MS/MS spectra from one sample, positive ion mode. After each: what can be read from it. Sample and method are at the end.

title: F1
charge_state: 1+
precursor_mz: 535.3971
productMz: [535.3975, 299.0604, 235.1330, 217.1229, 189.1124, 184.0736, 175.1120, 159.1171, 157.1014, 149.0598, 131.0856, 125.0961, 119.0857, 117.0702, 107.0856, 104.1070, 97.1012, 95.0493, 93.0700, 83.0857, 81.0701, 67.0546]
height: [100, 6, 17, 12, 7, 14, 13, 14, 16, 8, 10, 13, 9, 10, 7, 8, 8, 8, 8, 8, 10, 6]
By mass alone: 159.1171 C12H15+, 157.1014 C12H13+, 131.0856 C10H11+, 119.0857 C9H11+, 117.0702 C9H9+, 107.0856 C8H11+, 104.1070 C5H14NO+, 97.1012 C7H13+, 93.0700 C7H9+, 83.0857 C6H11+, 81.0701 C6H9+, 67.0546 C5H7+. Possible markers: 104.1070 (choline). Eluted at 203 s.

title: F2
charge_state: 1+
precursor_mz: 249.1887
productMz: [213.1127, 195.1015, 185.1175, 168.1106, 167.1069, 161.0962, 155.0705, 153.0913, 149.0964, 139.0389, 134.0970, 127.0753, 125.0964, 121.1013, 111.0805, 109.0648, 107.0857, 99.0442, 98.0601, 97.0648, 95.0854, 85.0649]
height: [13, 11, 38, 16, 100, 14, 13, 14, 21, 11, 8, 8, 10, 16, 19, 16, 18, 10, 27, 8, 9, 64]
No confident match or formula. Eluted at 93 s.

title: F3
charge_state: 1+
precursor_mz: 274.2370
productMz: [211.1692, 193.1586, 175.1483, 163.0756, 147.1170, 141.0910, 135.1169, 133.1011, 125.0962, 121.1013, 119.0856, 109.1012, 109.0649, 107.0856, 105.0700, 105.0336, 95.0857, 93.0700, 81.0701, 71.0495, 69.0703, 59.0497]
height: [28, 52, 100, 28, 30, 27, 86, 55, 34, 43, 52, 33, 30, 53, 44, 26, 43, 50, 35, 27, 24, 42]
Best ion formula, uncertain: C15H32NO3+. Eluted at 172 s.
Assigned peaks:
  211.1692 C13H23O2+ loss of C2H9NO
  193.1586 C13H21O+ loss of C2H11NO2
  175.1483 C13H19+ loss of C2H13NO3
  147.1170 C11H15+ loss of C4H17NO3
  141.0910 C8H13O2+ loss of C7H19NO
  135.1169 C10H15+ loss of C5H17NO3
  133.1011 C10H13+ loss of C5H19NO3
  125.0962 C8H13O+ loss of C7H19NO2
  121.1013 C9H13+ loss of C6H19NO3
  119.0856 C9H11+ loss of C6H21NO3
  109.1012 C8H13+ loss of C7H19NO3
  109.0649 C7H9O+ loss of C8H23NO2
  107.0856 C8H11+ loss of C7H21NO3
  105.0700 C8H9+ loss of C7H23NO3
  95.0857 C7H11+ loss of C8H21NO3
  93.0700 C7H9+ loss of C8H23NO3
  81.0701 C6H9+ loss of C9H23NO3
  71.0495 C4H7O+
  69.0703 C5H9+
  59.0497 C3H7O+

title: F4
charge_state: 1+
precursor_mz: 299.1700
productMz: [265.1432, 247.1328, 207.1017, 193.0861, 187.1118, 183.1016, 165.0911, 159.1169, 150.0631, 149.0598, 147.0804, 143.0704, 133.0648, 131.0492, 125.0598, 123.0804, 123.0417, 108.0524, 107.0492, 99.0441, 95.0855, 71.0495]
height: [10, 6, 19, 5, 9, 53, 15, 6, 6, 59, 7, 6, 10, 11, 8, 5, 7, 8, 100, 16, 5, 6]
By mass alone: 95.0855 C7H11+, 71.0495 C4H7O+. Ranked ion formulas (unconfirmed): C12H27O8+ 0.23. Eluted at 141 s.

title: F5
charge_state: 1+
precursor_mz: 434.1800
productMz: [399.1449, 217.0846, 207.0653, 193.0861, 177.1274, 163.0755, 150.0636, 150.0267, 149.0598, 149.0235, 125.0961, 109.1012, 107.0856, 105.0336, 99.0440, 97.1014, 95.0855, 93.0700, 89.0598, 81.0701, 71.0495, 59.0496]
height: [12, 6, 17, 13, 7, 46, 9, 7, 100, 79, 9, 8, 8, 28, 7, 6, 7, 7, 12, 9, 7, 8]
Mass differences fit H2O + NH3 to 399.1449. Ranked ion formulas (unconfirmed): C22H28NO8+ 0.52. The first would be C22H24O8 as [M+NH4]+. Assuming C22H28NO8+: fragment formulas: 399.1449 C22H23O7+, 207.0653 C11H11O4+, 193.0861 C11H13O3+, 177.1274 C12H17O+, 163.0755 C10H11O2+, 149.0598 C9H9O2+, 149.0235 C8H5O3+, 125.0961 C8H13O+, 109.1012 C8H13+, 107.0856 C8H11+, 105.0336 C7H5O+, 99.0440 C5H7O2+, 97.1014 C7H13+, 95.0855 C7H11+, 93.0700 C7H9+, 89.0598 C4H9O2+, 81.0701 C6H9+, 71.0495 C4H7O+, 59.0496 C3H7O+. Eluted at 206 s.

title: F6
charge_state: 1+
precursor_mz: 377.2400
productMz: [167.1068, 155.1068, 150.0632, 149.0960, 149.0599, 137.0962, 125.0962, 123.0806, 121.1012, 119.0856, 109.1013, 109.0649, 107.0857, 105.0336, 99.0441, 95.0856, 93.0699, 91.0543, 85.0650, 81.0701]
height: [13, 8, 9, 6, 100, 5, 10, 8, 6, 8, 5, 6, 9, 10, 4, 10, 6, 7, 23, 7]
By mass alone: 121.1012 C9H13+, 119.0856 C9H11+, 109.1013 C8H13+, 107.0857 C8H11+, 95.0856 C7H11+, 93.0699 C7H9+, 91.0543 C7H7+, 81.0701 C6H9+. Ranked ion formulas (unconfirmed): C16H33N4O6+ 0.16. Eluted at 191 s.

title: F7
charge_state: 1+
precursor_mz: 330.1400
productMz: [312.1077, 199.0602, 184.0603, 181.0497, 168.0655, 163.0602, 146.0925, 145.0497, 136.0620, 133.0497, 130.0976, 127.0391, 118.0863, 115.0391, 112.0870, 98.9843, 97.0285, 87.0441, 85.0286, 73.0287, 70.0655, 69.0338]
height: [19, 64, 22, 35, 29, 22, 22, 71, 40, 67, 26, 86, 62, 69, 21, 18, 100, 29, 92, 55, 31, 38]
Best ion formula, uncertain: C11H24NO10+. Class: Organooxygen compounds. This scan alone may not settle the call. Eluted at 21 s.
Assigned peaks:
  199.0602 C9H11O5+ loss of C2H13NO5
  184.0603 C8H10NO4+ loss of C3H14O6
  181.0497 C9H9O4+ loss of C2H15NO6
  168.0655 C8H10NO3+ loss of C3H14O7
  163.0602 C6H11O5+ loss of C5H13NO5
  145.0497 C6H9O4+ loss of C5H15NO6
  133.0497 C5H9O4+ loss of C6H15NO6
  127.0391 C6H7O3+
  115.0391 C5H7O3+
  97.0285 C5H5O2+
  87.0441 C4H7O2+
  85.0286 C4H5O2+
  73.0287 C3H5O2+
  69.0338 C4H5O+

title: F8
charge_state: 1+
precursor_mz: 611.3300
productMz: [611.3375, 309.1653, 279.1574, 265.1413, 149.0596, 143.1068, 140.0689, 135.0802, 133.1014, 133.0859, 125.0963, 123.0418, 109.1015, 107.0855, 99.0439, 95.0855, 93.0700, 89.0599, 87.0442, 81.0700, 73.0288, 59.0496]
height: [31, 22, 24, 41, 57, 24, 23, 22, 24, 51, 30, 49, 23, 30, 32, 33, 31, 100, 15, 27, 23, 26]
By mass alone: 133.1014 C10H13+, 109.1015 C8H13+, 107.0855 C8H11+, 95.0855 C7H11+, 93.0700 C7H9+, 89.0599 C4H9O2+, 87.0442 C4H7O2+, 81.0700 C6H9+, 73.0288 C3H5O2+, 59.0496 C3H7O+. Possible markers: 89.0599 (polyethylene glycol unit). Eluted at 191 s.

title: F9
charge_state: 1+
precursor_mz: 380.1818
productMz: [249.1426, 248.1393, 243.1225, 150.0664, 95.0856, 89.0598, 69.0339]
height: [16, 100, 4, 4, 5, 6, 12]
Likely CCCCCC(=O)Cc1cnc2ccn(C3OC(CO)C(O)C3O)c(=O)n12 (C18H25N3O6, [M+H]+). Class: Pyrimidine nucleosides. Eluted at 138 s.
Assigned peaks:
  248.1393 C13H18N3O2+ from *n1ccc2ncc(CC(=O)CCCCC)n2c1=O
  243.1225 C12H19O5+ loss of C6H7N3O
  150.0664 C7H8N3O+
  95.0856 C7H11+
  89.0598 C4H9O2+
  69.0339 C4H5O+
Ranked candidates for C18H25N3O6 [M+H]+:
  CCCCCC(=O)Cc1cnc2ccn(C3OC(CO)C(O)C3O)c(=O)n12: 0.72
  none of these: 0.28

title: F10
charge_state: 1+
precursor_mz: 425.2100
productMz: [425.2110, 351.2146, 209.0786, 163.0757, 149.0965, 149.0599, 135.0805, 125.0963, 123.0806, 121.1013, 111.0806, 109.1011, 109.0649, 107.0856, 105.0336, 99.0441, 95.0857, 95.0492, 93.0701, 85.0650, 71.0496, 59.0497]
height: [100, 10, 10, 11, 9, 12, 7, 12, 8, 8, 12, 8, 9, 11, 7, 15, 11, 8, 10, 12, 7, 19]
By mass alone: 149.0965 C10H13O+, 121.1013 C9H13+, 109.1011 C8H13+, 107.0856 C8H11+, 95.0857 C7H11+, 93.0701 C7H9+, 71.0496 C4H7O+, 59.0497 C3H7O+. Ranked ion formulas (unconfirmed): C22H34O6P+ 0.41; C21H33N2O5S+ 0.09. Eluted at 170 s.

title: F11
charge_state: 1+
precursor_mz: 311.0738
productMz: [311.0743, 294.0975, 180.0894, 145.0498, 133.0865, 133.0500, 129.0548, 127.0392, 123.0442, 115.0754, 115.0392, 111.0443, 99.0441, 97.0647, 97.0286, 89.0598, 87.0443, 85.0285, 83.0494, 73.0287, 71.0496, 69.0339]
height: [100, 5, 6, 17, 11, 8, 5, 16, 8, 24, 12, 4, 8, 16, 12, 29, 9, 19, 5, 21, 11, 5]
By mass alone: 133.0865 C6H13O3+, 115.0392 C5H7O3+, 89.0598 C4H9O2+, 87.0443 C4H7O2+, 85.0285 C4H5O2+, 73.0287 C3H5O2+, 71.0496 C4H7O+, 69.0339 C4H5O+. Possible markers: 133.0865 (polyethylene glycol unit), 89.0598 (polyethylene glycol unit). Ranked ion formulas (unconfirmed): C12H16NaO8+ 0.34. Eluted at 26 s.

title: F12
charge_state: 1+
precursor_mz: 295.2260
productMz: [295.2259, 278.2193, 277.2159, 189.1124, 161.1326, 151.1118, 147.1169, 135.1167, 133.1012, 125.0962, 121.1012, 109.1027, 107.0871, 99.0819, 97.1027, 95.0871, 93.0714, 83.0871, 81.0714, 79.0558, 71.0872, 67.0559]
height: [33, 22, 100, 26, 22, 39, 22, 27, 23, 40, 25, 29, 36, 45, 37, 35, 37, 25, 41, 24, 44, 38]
The ion is C18H31O3+. This scan alone may not settle the call. Some main peaks are unassigned, so the spectrum may be mixed. Eluted at 178 s.

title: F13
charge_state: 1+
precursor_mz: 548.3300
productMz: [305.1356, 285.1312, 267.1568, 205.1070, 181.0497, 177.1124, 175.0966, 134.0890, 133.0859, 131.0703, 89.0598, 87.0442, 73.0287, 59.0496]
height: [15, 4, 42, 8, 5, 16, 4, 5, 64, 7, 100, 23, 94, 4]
C23H50NO13+; most likely C23H46O13 as [M+NH4]+. No structure assigned. Eluted at 135 s.
Assigned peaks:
  205.1070 C9H17O5+
  181.0497 C9H9O4+
  177.1124 C8H17O4+
  175.0966 C8H15O4+
  133.0859 C6H13O3+
  131.0703 C6H11O3+
  89.0598 C4H9O2+
  87.0442 C4H7O2+
  73.0287 C3H5O2+
  59.0496 C3H7O+
Ranked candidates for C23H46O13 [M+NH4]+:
  O=C(O)CCOCCOCCOCCOCCOCCOCCOCCOCCOCCOCCO: 0.24
  COC(=O)COCCOCCOCCOCCOCCOCCOCCOCCOCCOCCO: 0.19
  none of these: 0.57

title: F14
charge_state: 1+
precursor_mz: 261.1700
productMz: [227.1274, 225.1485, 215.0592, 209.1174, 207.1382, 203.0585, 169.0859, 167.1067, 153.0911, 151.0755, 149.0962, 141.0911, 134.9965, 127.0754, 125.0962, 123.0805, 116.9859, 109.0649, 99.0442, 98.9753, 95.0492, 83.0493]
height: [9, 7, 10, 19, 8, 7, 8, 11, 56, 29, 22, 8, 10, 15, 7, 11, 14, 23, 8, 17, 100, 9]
Best ion formula, uncertain: C13H25O5+. Eluted at 90 s.
Assigned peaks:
  227.1274 C12H19O4+ loss of CH6O
  225.1485 C13H21O3+ loss of 2 H2O
  209.1174 C12H17O3+ loss of CH8O2
  207.1382 C13H19O2+ loss of 3 H2O
  167.1067 C10H15O2+ loss of C3H10O3
  149.0962 C10H13O+ loss of C3H12O4
  141.0911 C8H13O2+ loss of C5H12O3
  127.0754 C7H11O2+ loss of C6H14O3
  125.0962 C8H13O+ loss of C5H12O4
  123.0805 C8H11O+ loss of C5H14O4
  109.0649 C7H9O+ loss of C6H16O4
  99.0442 C5H7O2+ loss of C8H18O3
  95.0492 C6H7O+ loss of C7H18O4
  83.0493 C5H7O+ loss of C8H18O4

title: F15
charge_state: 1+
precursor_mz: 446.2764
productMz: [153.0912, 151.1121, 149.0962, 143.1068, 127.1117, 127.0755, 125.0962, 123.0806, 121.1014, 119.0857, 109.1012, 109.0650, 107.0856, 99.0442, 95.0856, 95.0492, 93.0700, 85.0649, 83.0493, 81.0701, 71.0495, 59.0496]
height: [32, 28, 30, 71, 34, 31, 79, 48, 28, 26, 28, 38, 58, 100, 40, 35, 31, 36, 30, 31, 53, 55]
C22H40NO8+; most likely C22H36O8 as [M+NH4]+. No structure assigned. This scan alone may not settle the call. Eluted at 168 s.
Assigned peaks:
  153.0912 C9H13O2+
  151.1121 C10H15O+
  149.0962 C10H13O+
  143.1068 C8H15O2+
  127.1117 C8H15O+
  127.0755 C7H11O2+
  125.0962 C8H13O+
  123.0806 C8H11O+
  121.1014 C9H13+
  119.0857 C9H11+
  109.1012 C8H13+
  109.0650 C7H9O+
  107.0856 C8H11+
  99.0442 C5H7O2+
  95.0856 C7H11+
  95.0492 C6H7O+
  93.0700 C7H9+
  85.0649 C5H9O+
  83.0493 C5H7O+
  81.0701 C6H9+
  71.0495 C4H7O+
  59.0496 C3H7O+
Ranked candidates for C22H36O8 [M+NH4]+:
  CC1(C)OCC(C2OC(C)(C)OC2C=CC2OC(C)(C)OC2C2COC(C)(C)O2)O1: 0.09
  CCOC(=O)CC1OC2CC3OC4COC(C)(C)OC4CCC3OC2(C)CC1(C)O: 0.03
  none of these: 0.88

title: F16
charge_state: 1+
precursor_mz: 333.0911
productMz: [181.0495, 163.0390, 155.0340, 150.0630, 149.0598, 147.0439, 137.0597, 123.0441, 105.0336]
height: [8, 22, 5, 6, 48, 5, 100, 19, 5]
Ranked ion formulas (unconfirmed): C16H17N2O4S+ 0.32. Eluted at 35 s.

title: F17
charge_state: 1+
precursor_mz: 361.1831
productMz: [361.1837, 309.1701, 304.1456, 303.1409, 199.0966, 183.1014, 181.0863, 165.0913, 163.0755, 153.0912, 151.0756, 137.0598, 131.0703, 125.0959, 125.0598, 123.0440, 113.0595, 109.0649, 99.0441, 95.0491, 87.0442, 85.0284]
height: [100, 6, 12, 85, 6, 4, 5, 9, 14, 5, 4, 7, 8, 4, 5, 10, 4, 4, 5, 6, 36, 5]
By mass alone: 87.0442 C4H7O2+, 85.0284 C4H5O2+. Eluted at 108 s.

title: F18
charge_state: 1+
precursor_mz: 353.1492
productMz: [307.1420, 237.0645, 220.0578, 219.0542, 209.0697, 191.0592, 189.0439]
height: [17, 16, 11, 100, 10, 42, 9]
Ranked ion formulas (unconfirmed): C12H25N4O6S+ 0.11. Eluted at 45 s.

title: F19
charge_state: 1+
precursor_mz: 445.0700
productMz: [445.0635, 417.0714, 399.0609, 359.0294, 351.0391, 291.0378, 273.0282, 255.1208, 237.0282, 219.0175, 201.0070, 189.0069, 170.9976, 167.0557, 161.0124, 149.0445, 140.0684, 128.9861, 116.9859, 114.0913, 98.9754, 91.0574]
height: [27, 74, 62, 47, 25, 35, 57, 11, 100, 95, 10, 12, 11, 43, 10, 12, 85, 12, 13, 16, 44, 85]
Likely metal adduct ion. Eluted at 71 s.

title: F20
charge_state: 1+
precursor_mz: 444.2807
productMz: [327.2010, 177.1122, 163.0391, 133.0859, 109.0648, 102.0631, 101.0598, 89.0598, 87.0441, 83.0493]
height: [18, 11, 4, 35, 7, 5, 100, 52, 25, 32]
C19H42NO10+; most likely C19H38O10 as [M+NH4]+. No structure assigned. Eluted at 119 s.
Assigned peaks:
  327.2010 C14H31O8+ loss of C5H11NO2
  177.1122 C8H17O4+
  163.0391 C9H7O3+
  133.0859 C6H13O3+
  109.0648 C7H9O+
  101.0598 C5H9O2+
  89.0598 C4H9O2+
  87.0441 C4H7O2+
  83.0493 C5H7O+

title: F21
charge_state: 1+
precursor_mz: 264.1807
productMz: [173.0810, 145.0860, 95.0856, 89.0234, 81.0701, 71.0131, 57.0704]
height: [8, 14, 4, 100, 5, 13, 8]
Tentatively dibutyl (s)-malate, CCCCOC(=O)CC(O)C(=O)OCCCC (C12H22O5, [M+NH4]+). Eluted at 210 s.
Assigned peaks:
  145.0860 C7H13O3+ loss of C5H13NO2
  95.0856 C7H11+ loss of C5H15NO5
  89.0234 C3H5O3+ loss of C9H21NO2
  81.0701 C6H9+ loss of C6H17NO5
  71.0131 C3H3O2+ loss of C9H23NO3
  57.0704 C4H9+
Ranked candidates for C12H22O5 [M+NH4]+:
  dibutyl (s)-malate, CCCCOC(=O)CC(O)C(=O)OCCCC: 0.70
  none of these: 0.30

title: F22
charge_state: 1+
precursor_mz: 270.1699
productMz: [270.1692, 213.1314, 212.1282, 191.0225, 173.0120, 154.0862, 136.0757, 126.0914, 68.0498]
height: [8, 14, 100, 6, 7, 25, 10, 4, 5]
Ranked ion formulas (unconfirmed): C14H24NO4+ 0.71. Assuming C14H24NO4+: main product ions: 212.1282 C11H18NO3+, 154.0862 C8H12NO2+, 136.0757 C8H10NO+, 126.0914 C7H12NO+, 68.0498 C4H6N+. Eluted at 33 s.

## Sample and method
MS platform: Q Exactive
Sample: run type: medium control; method: C18 reverse phase, positive ESI, Q Exactive; extract: ethanol-water (9:1)
